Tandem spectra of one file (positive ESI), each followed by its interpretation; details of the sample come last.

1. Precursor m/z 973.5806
262.965 5
319.072 11 = C16H16O5P+
375.133 58 = C13H29O8P2+
431.193 46 = C17H37O8P2+
487.261 100
Interpretation: Ion formula probably C58H87O8P2+. A better scan would help confirm this. Estimated probability 0.82. It comes off at 16.1 min.
Ranked candidates for C29H43O4P [2M+H]+: CC(C)(C)c1cc2c(c(C(C)(C)C)c1)OP(=O)(O)Oc1c(cc(C(C)(C)C)cc1C(C)(C)C)C2, p=0.30 | not listed, p=0.70

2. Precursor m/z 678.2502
121.064 8 = C8H9O+
133.086 14 = C6H13O3+
135.080 8 = C9H11O+
147.080 6 = C10H11O+
149.023 100 = C8H5O3+
193.049 34 = C10H9O4+
199.075 21 = C13H11O2+
217.085 22 = C13H13O3+
235.096 17 = C13H15O4+
247.205 16 = C17H27O+
291.231 9 = C19H31O2+
341.064 32 = C18H13O7+
359.075 8 = C18H15O8+
383.111 9 = C21H19O7+
401.121 8 = C21H21O8+
427.137 10 = C23H23O8+
575.153 10 = C31H27O11+
661.226 16 = C36H37O12+ loss of NH3
Interpretation: Ion C36H40NO12+, likely [M+NH4]+ of C36H36O12; structure open. Estimated probability 0.70. It comes off at 16.4 min.
Ranked candidates for C36H36O12 [M+NH4]+: CC1(C)COC(=O)c2ccc(cc2)C(=O)OCCOC(=O)c2ccc(cc2)C(=O)OCC(C)(C)COC(=O)c2ccc(cc2)C(=O)OC1 (in silico), p=0.06 | CC1(C)COC(=O)c2cccc(c2)C(=O)OCCOC(=O)c2cccc(c2)C(=O)OCC(C)(C)COC(=O)c2cccc(c2)C(=O)OC1 (in silico), p=0.05 | not listed, p=0.89

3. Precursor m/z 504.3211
319.108 6 = C17H20O4P+
375.171 100 = C21H28O4P+
431.233 67 = C25H36O4P+ loss of C4H11N
487.296 20 = C29H44O4P+ loss of NH3
Interpretation: Ion formula probably C29H47NO4P+. Estimated probability 0.59. It comes off at 15.5 min.
Ranked candidates for C29H43O4P [M+NH4]+: CC(C)(C)c1cc2c(c(C(C)(C)C)c1)OP(=O)(O)Oc1c(cc(C(C)(C)C)cc1C(C)(C)C)C2, p=0.47 | not listed, p=0.53

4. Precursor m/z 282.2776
95.085 8 = C7H11+
97.101 12 = C7H13+
100.075 5 = C5H10NO+
109.101 6 = C8H13+
111.116 9 = C8H15+
114.091 9 = C6H12NO+
121.101 7 = C9H13+
125.096 4 = C8H13O+
128.107 8 = C7H14NO+
135.116 9 = C10H15+
142.122 6 = C8H16NO+
149.132 10 = C11H17+
156.138 5 = C9H18NO+
163.148 6
177.163 4
247.241 35 = C18H31+ loss of H2O + NH3
265.252 29 = C18H33O+ loss of NH3
282.278 100 = precursor
Interpretation: Tentatively the lipid FA 18:1 amide (C18H35NO, [M+H]+). Estimated probability 0.61. It comes off at 17.4 min.

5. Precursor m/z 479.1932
117.010 51
127.015 44 = C2H8O4P+
147.020 40 = C5H8O3P+
159.020 5 = C6H8O3P+
165.031 6 = C5H10O4P+
179.046 28 = C6H12O4P+
195.041 10 = C6H12O5P+
206.981 5 = C2H9O7P2+
209.057 24 = C7H14O5P+
211.051 8 = C10H12O3P+
227.068 9
243.017 25 = C6H13O6P2+
273.028 100 = C7H15O7P2+
323.176 12 = C18H28O3P+
337.272 10
338.276 29
353.186 18 = C19H30O4P+
479.193 20 = precursor
Interpretation: Ion C21H37O8P2+, likely [M+H]+ of C21H36O8P2; structure open. Estimated probability 0.80. It comes off at 16.7 min.
Ranked candidates for C21H36O8P2 [M+H]+: COP(=O)(OC)OCC1(CO)COP(Oc2ccc(C(C)(C)C)cc2C(C)(C)C)OC1 (in silico), p=0.13 | not listed, p=0.87

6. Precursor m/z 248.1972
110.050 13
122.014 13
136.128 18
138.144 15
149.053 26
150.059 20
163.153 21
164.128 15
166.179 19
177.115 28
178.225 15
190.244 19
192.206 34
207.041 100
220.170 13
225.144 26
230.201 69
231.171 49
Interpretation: Ion formula probably C14H27NNaO+. This ion alone may not settle the call. Much of the strong signal is not assigned to this ion. It comes off at 15.8 min.

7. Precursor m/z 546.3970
121.064 34 = C8H9O+
133.086 100
147.080 14 = C10H11O+
149.096 6 = C10H13O+
165.091 48 = C10H13O2+
167.979 6
177.112 27
191.106 6 = C12H15O2+
209.117 25 = C12H17O3+
247.205 57 = C17H27O+
273.221 5 = C19H29O+
291.231 85 = C19H31O2+
315.180 5 = C16H27O6+
335.257 7
403.232 19 = C20H35O8+
459.246 6
485.202 9
529.372 6 = C29H53O8+ loss of NH3
Interpretation: [M+NH4]+ of C29H52O8; a weak lead is CCCCCCCCCc1ccc(OCCOCCOCCOCCOCCOCCOCCO)cc1 or something close to it. Estimated probability 0.51. It comes off at 16.6 min.
Ranked candidates for C29H52O8 [M+NH4]+: CCCCCCCCCc1ccc(OCCOCCOCCOCCOCCOCCOCCO)cc1, p=0.21 | CCCCCCC(C)(C)c1ccc(OCCOCCOCCOCCOCCOCCOCCO)cc1, p=0.17 | not listed, p=0.62

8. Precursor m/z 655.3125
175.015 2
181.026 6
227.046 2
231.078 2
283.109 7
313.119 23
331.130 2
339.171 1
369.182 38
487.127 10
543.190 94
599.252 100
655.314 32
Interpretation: Precursor loses C4H8 to 599.252. Tentative formulas, best first: C40H44N2NaO5+ (score 0.17, explains 100%). It comes off at 17.4 min.

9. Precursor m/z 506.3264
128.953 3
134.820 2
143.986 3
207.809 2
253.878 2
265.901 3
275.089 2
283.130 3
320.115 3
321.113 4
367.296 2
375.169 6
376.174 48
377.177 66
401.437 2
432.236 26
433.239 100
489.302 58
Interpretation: Precursor loses NH3 to 489.302. Tentative formulas, best first: C29H48NO4S+ (score 0.54, explains 46%). Under C29H48NO4S+: peaks explained: 489.302 C29H45O4S+, 433.239 C25H37O4S+, 377.177 C21H29O4S+. It comes off at 15.9 min.

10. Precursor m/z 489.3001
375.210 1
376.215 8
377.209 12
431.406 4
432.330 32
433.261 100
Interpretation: Ion formula probably C29H44O4P+. The selected precursor is its M+2 isotope peak. It comes off at 16.1 min.

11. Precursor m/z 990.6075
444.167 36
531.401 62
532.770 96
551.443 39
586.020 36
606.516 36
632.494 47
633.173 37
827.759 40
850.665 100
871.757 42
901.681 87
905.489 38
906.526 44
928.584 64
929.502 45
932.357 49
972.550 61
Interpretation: Ion formula probably C58H90NO8P2+. This ion alone may not settle the call. It comes off at 16.3 min.

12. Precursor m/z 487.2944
137.130 1
138.050 1
241.928 1
263.046 12 = C13H12O4P+
297.288 1
319.108 61 = C17H20O4P+
375.171 100 = C21H28O4P+
431.228 2
459.018 1
Interpretation: Tentatively CC(C)(C)c1cc2c(c(C(C)(C)C)c1)OP(=O)(O)Oc1c(cc(C(C)(C)C)cc1C(C)(C)C)C2 (C29H43O4P, [M+H]+). Estimated probability 0.54. It comes off at 16.7 min.
Ranked candidates for C29H43O4P [M+H]+: CC(C)(C)c1cc2c(c(C(C)(C)C)c1)OP(=O)(O)Oc1c(cc(C(C)(C)C)cc1C(C)(C)C)C2, p=0.54 | CC(C)(C)c1ccc2c(C(C)(C)C)c1Cc1c(C(C)(C)C)ccc(c1C(C)(C)C)OP(=O)(O)O2, p=0.04 | COP1(=O)Oc2c(cc(C(C)(C)C)cc2C(C)(C)C)-c2cc(C(C)(C)C)cc(C(C)(C)C)c2O1, p=0.04 | CC(C)(C)c1cc2c(c(C(C)(C)C)c1)Cc1c(cc(C(C)(C)C)cc1C(C)(C)C)OP(=O)(O)O2, p=0.04 | not listed, p=0.34

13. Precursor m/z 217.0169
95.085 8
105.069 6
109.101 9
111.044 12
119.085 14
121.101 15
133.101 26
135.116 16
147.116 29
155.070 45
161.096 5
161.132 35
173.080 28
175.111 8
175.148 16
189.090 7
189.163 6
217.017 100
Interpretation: Small ions: 111.044 C6H7O2+. It comes off at 17.3 min.

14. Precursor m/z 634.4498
93.069 4
119.048 3
119.085 3
121.064 47 = C8H9O+
131.070 4
133.086 93 = C6H13O3+
135.081 7 = C9H11O+
135.116 2
147.080 24 = C10H11O+
149.095 8 = C10H13O+
163.111 12 = C11H15O+
165.090 29 = C10H13O2+
177.112 15 = C8H17O4+
191.106 4
209.117 7 = C12H17O3+
247.205 100 = C17H27O+
273.220 3
291.231 72 = C19H31O2+
Interpretation: Tentatively Nonoxynol-9, CCCCCCCCCc1ccc(OCCOCCOCCOCCOCCOCCOCCOCCOCCO)cc1 (C33H60O10, [M+NH4]+). Class: Phenol ethers. Estimated probability 0.66. It comes off at 15.5 min.
Ranked candidates for C33H60O10 [M+NH4]+: Nonoxynol-9, CCCCCCCCCc1ccc(OCCOCCOCCOCCOCCOCCOCCOCCOCCO)cc1, p=0.66 | CCC(C)CC(C)(CC)c1ccc(OCCOCCOCCOCCOCCOCCOCCOCCOCCO)cc1, p=0.06 | CCC(C)CCC(CC)c1ccc(OCCOCCOCCOCCOCCOCCOCCOCCOCCO)cc1, p=0.05 | CCCCCCC(C)(C)c1ccc(OCCOCCOCCOCCOCCOCCOCCOCCOCCO)cc1, p=0.04 | not listed, p=0.19

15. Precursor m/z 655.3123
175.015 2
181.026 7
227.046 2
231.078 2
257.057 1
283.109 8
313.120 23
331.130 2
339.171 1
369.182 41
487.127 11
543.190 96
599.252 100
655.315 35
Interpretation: Precursor loses C4H8 to 599.252. Tentative formulas, best first: C40H44N2NaO5+ (score 0.17, explains 100%). It comes off at 16.0 min.

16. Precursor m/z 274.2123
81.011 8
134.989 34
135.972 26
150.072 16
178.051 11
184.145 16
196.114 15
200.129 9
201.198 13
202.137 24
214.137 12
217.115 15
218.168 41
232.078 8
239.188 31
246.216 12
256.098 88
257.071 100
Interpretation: Ion formula probably C16H29NNaO+. This ion alone may not settle the call. Much of the strong signal is not assigned to this ion. It comes off at 17.2 min.

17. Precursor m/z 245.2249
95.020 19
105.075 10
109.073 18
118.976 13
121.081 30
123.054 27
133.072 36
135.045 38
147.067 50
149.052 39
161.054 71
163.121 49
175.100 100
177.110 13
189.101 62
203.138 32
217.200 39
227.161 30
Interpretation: Composition C18H29+; not identified further. A better scan would help confirm this. Much of the strong signal is not assigned to this ion. It comes off at 17.0 min.

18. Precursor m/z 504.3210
104.107 7
121.065 4
133.086 6
134.089 4
165.092 4
166.094 3
249.214 3
291.230 3
292.236 4
293.237 5
319.108 7 = C17H20O4P+
361.211 4
361.275 3
363.279 13
375.171 100 = C21H28O4P+
431.233 69 = C25H36O4P+ loss of C4H11N
445.232 22
487.297 22 = C29H44O4P+ loss of NH3
Interpretation: Ion formula probably C29H47NO4P+. Estimated probability 0.59. It comes off at 16.7 min.
Ranked candidates for C29H43O4P [M+NH4]+: CC(C)(C)c1cc2c(c(C(C)(C)C)c1)OP(=O)(O)Oc1c(cc(C(C)(C)C)cc1C(C)(C)C)C2, p=0.47 | not listed, p=0.53

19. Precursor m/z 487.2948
263.046 1
319.108 19 = C17H20O4P+
375.171 100 = C21H28O4P+
431.233 15 = C25H36O4P+ loss of C4H8
Interpretation: Tentatively CC(C)(C)c1cc2c(c(C(C)(C)C)c1)OP(=O)(O)Oc1c(cc(C(C)(C)C)cc1C(C)(C)C)C2 (C29H43O4P, [M+H]+). Estimated probability 0.54. It comes off at 15.5 min.
Ranked candidates for C29H43O4P [M+H]+: CC(C)(C)c1cc2c(c(C(C)(C)C)c1)OP(=O)(O)Oc1c(cc(C(C)(C)C)cc1C(C)(C)C)C2, p=0.54 | CC(C)(C)c1ccc2c(C(C)(C)C)c1Cc1c(C(C)(C)C)ccc(c1C(C)(C)C)OP(=O)(O)O2, p=0.04 | COP1(=O)Oc2c(cc(C(C)(C)C)cc2C(C)(C)C)-c2cc(C(C)(C)C)cc(C(C)(C)C)c2O1, p=0.04 | CC(C)(C)c1cc2c(c(C(C)(C)C)c1)Cc1c(cc(C(C)(C)C)cc1C(C)(C)C)OP(=O)(O)O2, p=0.04 | not listed, p=0.34

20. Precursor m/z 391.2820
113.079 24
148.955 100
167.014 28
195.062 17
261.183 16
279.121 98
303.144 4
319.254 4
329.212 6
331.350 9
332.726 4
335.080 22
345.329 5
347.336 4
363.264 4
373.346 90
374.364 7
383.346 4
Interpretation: Ion formula probably C24H39O4+. Much of the strong signal is not assigned to this ion. It comes off at 17.3 min.

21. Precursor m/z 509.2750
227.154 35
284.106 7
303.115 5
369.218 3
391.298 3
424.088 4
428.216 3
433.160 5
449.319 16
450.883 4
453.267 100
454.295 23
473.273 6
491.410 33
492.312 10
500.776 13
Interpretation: Ion formula probably C29H43NaO4P+. This ion alone may not settle the call. It comes off at 15.3 min.

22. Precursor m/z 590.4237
121.064 24 = C8H9O+
131.070 4 = C6H11O3+
133.086 100
147.080 13 = C10H11O+
149.095 6 = C10H13O+
163.111 4 = C11H15O+
165.090 37 = C10H13O2+
177.112 25
191.106 5 = C12H15O2+
209.117 14 = C12H17O3+
247.205 55 = C17H27O+
273.220 7 = C19H29O+
291.231 88 = C19H31O2+
335.255 6
447.257 6 = C22H39O9+
503.210 13
532.265 3
573.400 3
Interpretation: [M+NH4]+ of C31H56O9; a weak lead is CCCCCCCCCc1ccc(OCCOCCOCCOCCOCCOCCOCCOCCO)cc1 or something close to it. Estimated probability 0.52. It comes off at 15.8 min.
Ranked candidates for C31H56O9 [M+NH4]+: CCCCCCCCCc1ccc(OCCOCCOCCOCCOCCOCCOCCOCCO)cc1, p=0.32 | CCCCCCC(C)(C)c1ccc(OCCOCCOCCOCCOCCOCCOCCOCCO)cc1, p=0.06 | CCC(C)CCC(CC)c1ccc(OCCOCCOCCOCCOCCOCCOCCOCCO)cc1, p=0.04 | CCCCC(CCCC)c1ccc(OCCOCCOCCOCCOCCOCCOCCOCCO)cc1, p=0.04 | CCCCCC(C)(CC)c1ccc(OCCOCCOCCOCCOCCOCCOCCOCCO)cc1, p=0.03 | not listed, p=0.51

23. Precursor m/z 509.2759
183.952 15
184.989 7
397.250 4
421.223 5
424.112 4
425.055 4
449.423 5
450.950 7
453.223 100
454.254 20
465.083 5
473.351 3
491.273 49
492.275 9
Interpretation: Composition C29H43NaO4P+; not identified further. This ion alone may not settle the call. It comes off at 16.4 min.

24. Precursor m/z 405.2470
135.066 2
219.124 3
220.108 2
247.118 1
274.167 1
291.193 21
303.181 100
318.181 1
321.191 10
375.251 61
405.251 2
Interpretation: Tentative formulas, best first: C21H33N4O4+ (score 0.35, explains 100%). It comes off at 15.8 min.

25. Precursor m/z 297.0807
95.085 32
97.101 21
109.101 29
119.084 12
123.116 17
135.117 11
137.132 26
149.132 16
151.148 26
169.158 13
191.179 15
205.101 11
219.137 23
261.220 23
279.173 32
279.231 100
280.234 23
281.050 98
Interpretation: Small ions: 135.117 C10H15+, 95.085 C7H11+. It comes off at 16.7 min.

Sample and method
Species: Homo sapiens
Acquired on: LTQ Orbitrap Velos
Sample metadata: method: lipidomics, positive mode; treatment: mock infection; time: 24 hours; material: Calu-3 2B4 cells
Title: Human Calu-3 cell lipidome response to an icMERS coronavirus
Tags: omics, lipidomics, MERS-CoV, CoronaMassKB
